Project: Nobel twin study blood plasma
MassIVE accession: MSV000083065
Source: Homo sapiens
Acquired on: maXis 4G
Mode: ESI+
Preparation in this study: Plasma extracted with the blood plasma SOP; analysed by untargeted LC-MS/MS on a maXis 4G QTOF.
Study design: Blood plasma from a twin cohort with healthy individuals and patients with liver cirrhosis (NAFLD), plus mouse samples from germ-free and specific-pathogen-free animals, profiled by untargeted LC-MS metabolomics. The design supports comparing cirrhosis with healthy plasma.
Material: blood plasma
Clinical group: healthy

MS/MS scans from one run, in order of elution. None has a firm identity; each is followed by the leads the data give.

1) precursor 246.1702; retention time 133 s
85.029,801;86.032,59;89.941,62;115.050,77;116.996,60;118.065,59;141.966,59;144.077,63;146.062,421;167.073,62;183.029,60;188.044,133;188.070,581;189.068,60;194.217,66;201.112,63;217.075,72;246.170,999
Ion formula C12H24NO4+; adduct and structure open.

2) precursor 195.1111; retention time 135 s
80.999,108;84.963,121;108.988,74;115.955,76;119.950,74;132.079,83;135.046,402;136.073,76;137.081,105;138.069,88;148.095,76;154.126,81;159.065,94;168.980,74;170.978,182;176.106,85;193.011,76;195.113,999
Small ions: 137.081 C5H13O4+.

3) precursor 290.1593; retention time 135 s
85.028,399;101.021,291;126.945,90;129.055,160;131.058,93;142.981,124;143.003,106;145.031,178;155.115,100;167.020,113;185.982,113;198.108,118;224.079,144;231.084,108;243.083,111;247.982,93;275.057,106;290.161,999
Small ions: 85.028 C4H5O2+.

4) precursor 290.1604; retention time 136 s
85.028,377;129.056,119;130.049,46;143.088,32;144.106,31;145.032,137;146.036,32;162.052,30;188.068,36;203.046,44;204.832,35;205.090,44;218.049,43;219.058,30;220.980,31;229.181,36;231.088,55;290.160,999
Tentative composition C14H20N5O2+. May be an in-source fragment.
Fragment ions: 290.160 C14H20N5O2+ (precursor) | 231.088 C11H11N4O2+ loss of C3H9N | 129.056 C9H7N+• | 85.028 C4H5O2+

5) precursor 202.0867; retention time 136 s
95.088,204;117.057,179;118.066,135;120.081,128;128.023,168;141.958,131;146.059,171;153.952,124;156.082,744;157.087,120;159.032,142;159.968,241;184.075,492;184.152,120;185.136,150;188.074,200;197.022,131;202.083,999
Precursor loses H2O to 184.075. Small ions: 120.081 C8H10N+. Often a marker: 120.081 (phenylalanine immonium); isomers are possible.

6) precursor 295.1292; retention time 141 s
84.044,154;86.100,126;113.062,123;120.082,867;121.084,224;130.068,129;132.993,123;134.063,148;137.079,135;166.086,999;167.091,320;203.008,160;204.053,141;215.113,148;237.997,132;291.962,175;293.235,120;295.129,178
[M+H]+ of C14H18N2O5; a weak lead is Glutamylphenylalanine, NC(CCC(=O)NC(Cc1ccccc1)C(=O)O)C(=O)O or something close to it. Likely class: Carboxylic acids and derivatives.
Possible structures for C14H18N2O5 [M+H]+ (probability): Glutamylphenylalanine, NC(CCC(=O)NC(Cc1ccccc1)C(=O)O)C(=O)O (36%) | CC(=O)NC(CO)C(=O)NC(Cc1ccccc1)C(=O)O (5%) | not listed (59%)
Fragment ions: 295.129 C14H19N2O5+ (precursor) | 204.053 C10H8N2O3+• | 166.086 C9H12NO2+ | 120.082 C8H10N+ | 84.044 C4H6NO+

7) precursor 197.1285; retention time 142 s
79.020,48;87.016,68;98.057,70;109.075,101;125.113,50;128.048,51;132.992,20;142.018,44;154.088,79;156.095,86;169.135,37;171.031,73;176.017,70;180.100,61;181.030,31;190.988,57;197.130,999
Tentative composition C10H17N2O2+.

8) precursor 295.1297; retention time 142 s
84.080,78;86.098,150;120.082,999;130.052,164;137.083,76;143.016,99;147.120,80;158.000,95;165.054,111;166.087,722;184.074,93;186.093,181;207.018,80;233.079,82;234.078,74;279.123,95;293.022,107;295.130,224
Ion formula C14H19N2O5+; adduct and structure open.

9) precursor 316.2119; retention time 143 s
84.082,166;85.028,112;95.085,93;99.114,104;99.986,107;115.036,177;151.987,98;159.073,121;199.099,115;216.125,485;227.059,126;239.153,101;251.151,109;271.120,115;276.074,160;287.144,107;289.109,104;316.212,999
Tentative composition C16H30NO5+. This scan alone may not settle the call.

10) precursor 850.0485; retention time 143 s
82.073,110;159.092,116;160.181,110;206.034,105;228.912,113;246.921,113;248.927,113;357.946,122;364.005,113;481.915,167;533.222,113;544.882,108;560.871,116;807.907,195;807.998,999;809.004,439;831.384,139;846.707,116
Small ions: 160.181 C8H22N3+, 159.092 C10H11N2+.

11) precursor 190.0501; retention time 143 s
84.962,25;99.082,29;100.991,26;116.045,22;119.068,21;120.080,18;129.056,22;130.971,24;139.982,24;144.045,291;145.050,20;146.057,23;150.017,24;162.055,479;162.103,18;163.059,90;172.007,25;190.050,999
Ion C10H8NO3+, likely [M+H]+ of C10H7NO3; structure open. This scan alone may not settle the call.
Fragment ions: 190.050 C10H8NO3+ (precursor) | 162.055 C9H8NO2+ loss of CO | 144.045 C9H6NO+ loss of CH2O2

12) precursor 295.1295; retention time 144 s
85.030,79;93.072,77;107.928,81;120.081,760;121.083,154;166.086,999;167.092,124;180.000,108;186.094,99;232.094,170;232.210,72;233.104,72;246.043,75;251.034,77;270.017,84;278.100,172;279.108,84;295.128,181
Tentatively Glutamylphenylalanine, NC(CCC(=O)NC(Cc1ccccc1)C(=O)O)C(=O)O (C14H18N2O5, [M+H]+).
Possible structures for C14H18N2O5 [M+H]+ (probability): Glutamylphenylalanine, NC(CCC(=O)NC(Cc1ccccc1)C(=O)O)C(=O)O (56%) | not listed (44%)
Fragment ions: 295.128 C14H19N2O5+ (precursor) | 166.086 C9H12NO2+ | 120.081 C8H10N+

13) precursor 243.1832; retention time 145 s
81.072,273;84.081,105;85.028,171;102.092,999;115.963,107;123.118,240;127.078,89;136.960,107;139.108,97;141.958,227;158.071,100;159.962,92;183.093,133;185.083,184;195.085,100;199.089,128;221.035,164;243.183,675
Small ions: 102.092 C5H12NO+, 84.081 C5H10N+.

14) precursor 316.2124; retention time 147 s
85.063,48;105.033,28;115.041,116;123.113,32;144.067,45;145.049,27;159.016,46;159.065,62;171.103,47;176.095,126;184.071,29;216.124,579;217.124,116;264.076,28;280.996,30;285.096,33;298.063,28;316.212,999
Tentative composition C16H30NO5+.

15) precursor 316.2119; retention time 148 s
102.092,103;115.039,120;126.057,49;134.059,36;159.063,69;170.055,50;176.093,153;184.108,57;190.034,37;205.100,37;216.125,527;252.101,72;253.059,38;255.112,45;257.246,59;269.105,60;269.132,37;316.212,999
Tentative composition C16H30NO5+.

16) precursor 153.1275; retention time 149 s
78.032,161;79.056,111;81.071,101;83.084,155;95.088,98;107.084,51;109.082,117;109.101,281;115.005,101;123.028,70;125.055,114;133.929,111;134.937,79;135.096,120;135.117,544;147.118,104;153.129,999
Precursor loses H2O to 135.117. Candidate ion formulas, none certain: C10H17O+ (score 0.60, explains 22%). Assuming C10H17O+: main product ions: 135.117 C10H15+, 109.101 C8H13+.

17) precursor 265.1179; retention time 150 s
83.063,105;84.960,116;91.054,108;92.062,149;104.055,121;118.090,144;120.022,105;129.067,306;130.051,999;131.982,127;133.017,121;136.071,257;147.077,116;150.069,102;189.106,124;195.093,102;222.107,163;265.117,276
Tentatively Phenylacetylglutamine, NC(=O)CCC(NC(=O)Cc1ccccc1)C(=O)O (C13H16N2O4, [M+H]+).

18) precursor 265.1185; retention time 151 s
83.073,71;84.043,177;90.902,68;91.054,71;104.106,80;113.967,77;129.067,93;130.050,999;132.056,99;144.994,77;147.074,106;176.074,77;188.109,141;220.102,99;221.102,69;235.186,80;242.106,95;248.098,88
Tentatively Phenylacetylglutamine, NC(=O)CCC(NC(=O)Cc1ccccc1)C(=O)O (C13H16N2O4, [M+H]+).
Possible structures for C13H16N2O4 [M+H]+ (probability): Phenylacetylglutamine, NC(=O)CCC(NC(=O)Cc1ccccc1)C(=O)O (56%) | (2-phenylacetyl) (2S)-2,5-diamino-5-oxopentanoate, NC(=O)CCC(N)C(=O)OC(=O)Cc1ccccc1 (3%) | not listed (41%)
Fragment ions: 130.050 C5H8NO3+ | 129.067 C5H9N2O2+ | 91.054 C7H7+

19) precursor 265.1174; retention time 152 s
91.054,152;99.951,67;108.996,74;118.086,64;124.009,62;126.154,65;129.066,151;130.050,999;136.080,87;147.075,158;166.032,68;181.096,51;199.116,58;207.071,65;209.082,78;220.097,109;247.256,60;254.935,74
Tentatively Phenylacetylglutamine, NC(=O)CCC(NC(=O)Cc1ccccc1)C(=O)O (C13H16N2O4, [M+H]+). Likely class: Carboxylic acids and derivatives. This scan alone may not settle the call.
Possible structures for C13H16N2O4 [M+H]+ (probability): Phenylacetylglutamine, NC(=O)CCC(NC(=O)Cc1ccccc1)C(=O)O (52%) | not listed (48%)
Fragment ions: 220.097 C12H14NO3+ loss of CH3NO | 130.050 C5H8NO3+ | 129.066 C5H9N2O2+ | 118.086 C5H12NO2+ | 91.054 C7H7+

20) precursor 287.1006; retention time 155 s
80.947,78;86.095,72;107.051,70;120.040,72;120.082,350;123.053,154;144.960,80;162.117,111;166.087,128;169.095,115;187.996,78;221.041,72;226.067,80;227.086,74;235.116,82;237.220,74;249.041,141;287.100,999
Ion formula C13H16N2NaO4+; adduct and structure open. This scan alone may not settle the call.

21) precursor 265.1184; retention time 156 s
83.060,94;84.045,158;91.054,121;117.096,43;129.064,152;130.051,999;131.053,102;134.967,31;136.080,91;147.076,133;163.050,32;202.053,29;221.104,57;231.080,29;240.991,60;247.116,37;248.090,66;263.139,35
Tentatively Phenylacetylglutamine, NC(=O)CCC(NC(=O)Cc1ccccc1)C(=O)O (C13H16N2O4, [M+H]+). This scan alone may not settle the call.
Possible structures for C13H16N2O4 [M+H]+ (probability): Phenylacetylglutamine, NC(=O)CCC(NC(=O)Cc1ccccc1)C(=O)O (52%) | not listed (48%)
Fragment ions: 147.076 C5H11N2O3+ | 130.051 C5H8NO3+ | 91.054 C7H7+ | 84.045 C4H6NO+ | 83.060 C4H7N2+

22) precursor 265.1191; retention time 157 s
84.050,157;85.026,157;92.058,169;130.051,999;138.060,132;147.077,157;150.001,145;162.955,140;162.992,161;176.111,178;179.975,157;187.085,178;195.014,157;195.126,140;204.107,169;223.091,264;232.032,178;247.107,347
Tentatively Phenylacetylglutamine, NC(=O)CCC(NC(=O)Cc1ccccc1)C(=O)O (C13H16N2O4, [M+H]+).

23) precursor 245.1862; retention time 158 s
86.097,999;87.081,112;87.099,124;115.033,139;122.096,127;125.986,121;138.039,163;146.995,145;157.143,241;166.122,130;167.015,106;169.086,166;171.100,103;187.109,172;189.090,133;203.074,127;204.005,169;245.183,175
Ion C12H25N2O3+, likely [M+H]+ of C12H24N2O3; structure open.

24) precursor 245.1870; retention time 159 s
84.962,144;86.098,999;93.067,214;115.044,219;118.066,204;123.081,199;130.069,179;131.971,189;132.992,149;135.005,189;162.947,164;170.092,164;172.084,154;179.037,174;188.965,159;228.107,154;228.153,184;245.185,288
Ion formula C12H25N2O3+; adduct and structure open. This scan alone may not settle the call. Much of the strong signal is not assigned to this ion.

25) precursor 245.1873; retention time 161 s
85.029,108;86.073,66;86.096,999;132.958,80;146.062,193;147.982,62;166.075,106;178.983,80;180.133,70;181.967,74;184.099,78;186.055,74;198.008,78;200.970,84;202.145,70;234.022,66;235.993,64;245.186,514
Ion C12H25N2O3+, likely [M+H]+ of C12H24N2O3; structure open. This scan alone may not settle the call.
Possible structures for C12H24N2O3 [M+H]+ (probability): Leucylleucine, CC(C)CC(N)C(=O)NC(CC(C)C)C(=O)O (21%) | H-Leu-Ile-OH, CCC(C)C(NC(=O)C(N)CC(C)C)C(=O)O (10%) | H-Ile-Leu-OH, CCC(C)C(N)C(=O)NC(CC(C)C)C(=O)O (5%) | Isoleucylisoleucine, CCC(C)C(N)C(=O)NC(C(=O)O)C(C)CC (3%) | not listed (61%)
Fragment ions: 245.186 C12H25N2O3+ (precursor) | 86.096 C5H12N+ | 85.029 C4H5O2+
